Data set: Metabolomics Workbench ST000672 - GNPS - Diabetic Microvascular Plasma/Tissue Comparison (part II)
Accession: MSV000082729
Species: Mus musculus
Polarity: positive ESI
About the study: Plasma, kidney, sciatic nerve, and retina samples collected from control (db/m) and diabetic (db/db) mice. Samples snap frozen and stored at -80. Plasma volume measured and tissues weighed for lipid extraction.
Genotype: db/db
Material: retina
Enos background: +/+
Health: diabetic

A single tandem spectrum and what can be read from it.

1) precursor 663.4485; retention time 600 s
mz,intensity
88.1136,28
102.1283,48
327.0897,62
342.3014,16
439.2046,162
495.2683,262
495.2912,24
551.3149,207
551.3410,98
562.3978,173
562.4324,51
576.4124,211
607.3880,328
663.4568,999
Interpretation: Precursor loses C4H8 to 607.3880. Fragments with one fitting formula: 102.1283 C6H16N+, 88.1136 C5H14N+. Formula: undetermined. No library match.
